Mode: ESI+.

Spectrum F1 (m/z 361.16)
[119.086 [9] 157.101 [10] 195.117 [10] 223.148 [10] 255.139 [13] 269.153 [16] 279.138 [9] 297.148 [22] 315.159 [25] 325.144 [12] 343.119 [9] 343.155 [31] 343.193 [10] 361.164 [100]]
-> Small ions: 119.086 C9H11+. Retention time: 345 s.

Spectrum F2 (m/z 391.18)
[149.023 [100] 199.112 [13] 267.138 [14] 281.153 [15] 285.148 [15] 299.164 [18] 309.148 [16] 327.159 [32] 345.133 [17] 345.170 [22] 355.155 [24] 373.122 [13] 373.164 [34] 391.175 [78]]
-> No confident match or formula. Retention time: 346 s.

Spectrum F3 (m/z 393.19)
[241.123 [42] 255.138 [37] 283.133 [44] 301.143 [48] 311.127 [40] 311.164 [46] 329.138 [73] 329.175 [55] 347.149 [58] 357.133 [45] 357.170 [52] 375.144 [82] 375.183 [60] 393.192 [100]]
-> Unknown. Retention time: 346 s.

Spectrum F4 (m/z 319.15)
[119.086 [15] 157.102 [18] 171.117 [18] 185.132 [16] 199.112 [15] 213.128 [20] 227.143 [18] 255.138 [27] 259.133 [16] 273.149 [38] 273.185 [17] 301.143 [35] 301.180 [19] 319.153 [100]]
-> Small ions: 119.086 C9H11+. Retention time: 346 s.

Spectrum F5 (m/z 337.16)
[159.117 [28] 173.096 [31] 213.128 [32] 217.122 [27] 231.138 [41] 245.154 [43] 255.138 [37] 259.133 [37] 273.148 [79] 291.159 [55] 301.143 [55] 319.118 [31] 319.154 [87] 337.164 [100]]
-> Reads as calcium adduct ion (CaC13H31NO4S+). (p = 0.70). Retention time: 349 s.

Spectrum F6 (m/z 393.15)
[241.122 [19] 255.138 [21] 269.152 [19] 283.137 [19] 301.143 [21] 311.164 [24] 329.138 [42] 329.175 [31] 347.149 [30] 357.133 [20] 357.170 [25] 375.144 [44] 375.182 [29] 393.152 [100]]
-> Reads as calcium adduct ion (CaC15H31NO6S+). (p = 0.52). Retention time: 350 s.

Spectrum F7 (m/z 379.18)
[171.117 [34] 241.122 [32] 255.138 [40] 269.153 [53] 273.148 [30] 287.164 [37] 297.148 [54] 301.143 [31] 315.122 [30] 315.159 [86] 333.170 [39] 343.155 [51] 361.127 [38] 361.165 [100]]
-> Reads as calcium adduct ion (CaC16H34NO4Cl+). (p = 0.55). Retention time: 351 s.

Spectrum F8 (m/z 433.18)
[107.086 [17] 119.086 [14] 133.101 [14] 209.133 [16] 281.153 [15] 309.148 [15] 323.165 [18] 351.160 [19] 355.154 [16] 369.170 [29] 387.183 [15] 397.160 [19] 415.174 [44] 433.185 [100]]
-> Small ions: 119.086 C9H11+, 107.086 C8H11+. Retention time: 352 s.

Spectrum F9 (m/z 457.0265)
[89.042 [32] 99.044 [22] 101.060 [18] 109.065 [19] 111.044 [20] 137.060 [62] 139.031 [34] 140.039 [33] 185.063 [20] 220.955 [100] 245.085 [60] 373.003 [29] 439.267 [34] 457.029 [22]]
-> Small ions: 137.060 C8H9O2+, 111.044 C6H7O2+, 109.065 C7H9O+, 101.060 C5H9O2+, 99.044 C5H7O2+. Retention time: 355 s.

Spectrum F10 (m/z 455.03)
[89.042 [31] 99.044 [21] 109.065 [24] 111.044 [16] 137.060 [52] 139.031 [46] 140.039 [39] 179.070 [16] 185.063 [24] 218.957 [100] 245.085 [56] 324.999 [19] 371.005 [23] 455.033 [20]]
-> Small ions: 137.060 C8H9O2+, 111.044 C6H7O2+, 109.065 C7H9O+, 99.044 C5H7O2+. Retention time: 355 s.

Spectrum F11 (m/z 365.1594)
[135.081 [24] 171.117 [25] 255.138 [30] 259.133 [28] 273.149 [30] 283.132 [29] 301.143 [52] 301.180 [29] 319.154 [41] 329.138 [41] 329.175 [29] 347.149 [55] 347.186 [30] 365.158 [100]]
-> Small ions: 171.117 C13H15+, 135.081 C9H11O+. Retention time: 356 s.

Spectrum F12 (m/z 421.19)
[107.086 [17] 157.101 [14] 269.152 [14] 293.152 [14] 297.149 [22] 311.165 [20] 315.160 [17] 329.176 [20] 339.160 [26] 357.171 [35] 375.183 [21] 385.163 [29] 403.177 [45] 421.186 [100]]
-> Small ions: 107.086 C8H11+. Retention time: 357 s.

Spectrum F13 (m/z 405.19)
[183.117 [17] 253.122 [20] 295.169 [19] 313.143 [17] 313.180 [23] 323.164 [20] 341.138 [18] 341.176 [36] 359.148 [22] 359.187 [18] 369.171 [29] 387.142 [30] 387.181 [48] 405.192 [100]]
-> No annotation. Retention time: 361 s.

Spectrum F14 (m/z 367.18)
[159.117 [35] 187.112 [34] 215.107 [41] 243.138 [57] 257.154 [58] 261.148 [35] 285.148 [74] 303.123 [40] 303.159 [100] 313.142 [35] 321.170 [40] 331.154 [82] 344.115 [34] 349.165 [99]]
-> Reads as calcium adduct ion (CaC18H31O5+). (p = 0.54). Retention time: 362 s.

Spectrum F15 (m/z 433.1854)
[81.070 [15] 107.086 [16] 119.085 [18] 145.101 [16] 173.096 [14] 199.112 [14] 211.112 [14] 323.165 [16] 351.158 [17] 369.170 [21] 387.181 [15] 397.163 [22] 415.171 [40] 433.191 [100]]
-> Small ions: 119.085 C9H11+, 107.086 C8H11+, 81.070 C6H9+. Retention time: 364 s.

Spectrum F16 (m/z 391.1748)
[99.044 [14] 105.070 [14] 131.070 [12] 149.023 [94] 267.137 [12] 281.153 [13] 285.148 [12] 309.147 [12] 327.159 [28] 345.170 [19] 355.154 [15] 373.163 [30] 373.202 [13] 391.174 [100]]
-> Small ions: 131.070 C6H11O3+, 105.070 C8H9+, 99.044 C5H7O2+. Retention time: 365 s.

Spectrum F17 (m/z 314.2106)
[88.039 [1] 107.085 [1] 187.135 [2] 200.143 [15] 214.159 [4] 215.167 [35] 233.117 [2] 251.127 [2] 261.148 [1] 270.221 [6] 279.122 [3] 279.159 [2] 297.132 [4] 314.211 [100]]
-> No annotation. Retention time: 366 s.

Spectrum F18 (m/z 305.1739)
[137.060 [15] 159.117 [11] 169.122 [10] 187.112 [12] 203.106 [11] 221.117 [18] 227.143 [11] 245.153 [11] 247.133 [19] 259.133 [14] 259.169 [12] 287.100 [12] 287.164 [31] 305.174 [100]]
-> Small ions: 169.122 C10H17O2+, 159.117 C12H15+, 137.060 C8H9O2+. Retention time: 366 s.

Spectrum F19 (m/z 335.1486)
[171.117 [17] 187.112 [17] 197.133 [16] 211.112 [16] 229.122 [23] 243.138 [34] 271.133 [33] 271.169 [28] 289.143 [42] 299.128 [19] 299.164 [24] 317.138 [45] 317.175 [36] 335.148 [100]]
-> Small ions: 171.117 C13H15+. Retention time: 367 s.

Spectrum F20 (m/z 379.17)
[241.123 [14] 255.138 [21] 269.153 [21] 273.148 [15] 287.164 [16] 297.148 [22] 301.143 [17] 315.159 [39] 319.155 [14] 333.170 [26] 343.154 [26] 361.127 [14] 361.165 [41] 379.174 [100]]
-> Reads as calcium adduct ion (CaC15H33NO5S+). (p = 0.60). Retention time: 369 s.

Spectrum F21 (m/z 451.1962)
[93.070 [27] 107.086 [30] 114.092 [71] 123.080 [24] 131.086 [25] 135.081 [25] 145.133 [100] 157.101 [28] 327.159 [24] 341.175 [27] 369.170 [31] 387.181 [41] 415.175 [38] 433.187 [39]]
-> Small ions: 145.133 C7H17N2O+, 135.081 C9H11O+, 131.086 C10H11+, 123.080 C8H11O+, 114.092 C6H12NO+, 107.086 C8H11+, 93.070 C7H9+. Retention time: 369 s.

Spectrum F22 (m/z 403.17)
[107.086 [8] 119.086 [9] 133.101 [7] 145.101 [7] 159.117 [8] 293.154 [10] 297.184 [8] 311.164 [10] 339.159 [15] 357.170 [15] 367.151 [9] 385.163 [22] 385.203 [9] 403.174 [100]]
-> Reads as calcium adduct ion (CaC17H33NO5S+). (p = 0.62). Retention time: 370 s.

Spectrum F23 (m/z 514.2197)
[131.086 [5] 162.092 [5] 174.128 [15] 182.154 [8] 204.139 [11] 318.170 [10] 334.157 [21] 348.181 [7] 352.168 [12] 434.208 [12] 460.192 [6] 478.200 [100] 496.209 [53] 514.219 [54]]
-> Small ions: 174.128 C12H16N+, 131.086 C10H11+. Retention time: 371 s.

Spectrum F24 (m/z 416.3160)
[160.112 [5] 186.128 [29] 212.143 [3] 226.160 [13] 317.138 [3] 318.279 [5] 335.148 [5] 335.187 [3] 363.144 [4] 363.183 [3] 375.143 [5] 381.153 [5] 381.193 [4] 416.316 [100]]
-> No annotation. Retention time: 372 s.

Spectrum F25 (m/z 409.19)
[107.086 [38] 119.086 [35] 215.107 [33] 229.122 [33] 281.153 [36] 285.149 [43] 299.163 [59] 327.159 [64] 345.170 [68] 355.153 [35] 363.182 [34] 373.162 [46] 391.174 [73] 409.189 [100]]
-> Reads as calcium adduct ion (CaC17H36NO5Cl+). (p = 0.52). Retention time: 379 s.

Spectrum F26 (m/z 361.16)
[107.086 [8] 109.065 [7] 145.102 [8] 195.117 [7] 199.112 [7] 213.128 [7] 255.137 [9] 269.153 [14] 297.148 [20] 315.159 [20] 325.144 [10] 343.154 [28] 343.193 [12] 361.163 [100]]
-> Small ions: 109.065 C7H9O+, 107.086 C8H11+. Retention time: 381 s.

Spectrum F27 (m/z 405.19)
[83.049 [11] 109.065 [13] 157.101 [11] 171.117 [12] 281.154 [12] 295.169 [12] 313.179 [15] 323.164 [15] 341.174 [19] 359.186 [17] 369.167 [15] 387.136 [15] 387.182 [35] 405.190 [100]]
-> Small ions: 171.117 C13H15+, 109.065 C7H9O+, 83.049 C5H7O+. Retention time: 384 s.

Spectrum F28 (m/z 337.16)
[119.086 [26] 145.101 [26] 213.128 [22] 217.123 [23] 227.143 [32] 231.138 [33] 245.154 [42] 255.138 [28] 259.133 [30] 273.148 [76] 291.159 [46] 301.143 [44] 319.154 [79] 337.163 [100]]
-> Reads as calcium adduct ion (CaC13H31NO4S+). (p = 0.57). Retention time: 385 s.

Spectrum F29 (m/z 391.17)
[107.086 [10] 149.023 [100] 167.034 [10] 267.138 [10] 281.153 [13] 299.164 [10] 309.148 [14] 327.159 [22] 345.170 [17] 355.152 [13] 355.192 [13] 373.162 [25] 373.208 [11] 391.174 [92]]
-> Reads as calcium adduct ion (CaC16H33NO5S+). (p = 0.53). Retention time: 386 s.

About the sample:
Source given for the study: environmental samples
Instrument: Q Exactive
Preparation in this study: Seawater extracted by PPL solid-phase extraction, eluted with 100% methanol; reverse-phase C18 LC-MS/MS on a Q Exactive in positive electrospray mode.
Sample metadata: method: C18 reverse phase, positive ESI, Q Exactive; latitude and longitude as deposited: 34.85 N, 121.47 W; material: seawater dissolved organic matter; extract: PPL solid-phase extraction, methanol elution
Project: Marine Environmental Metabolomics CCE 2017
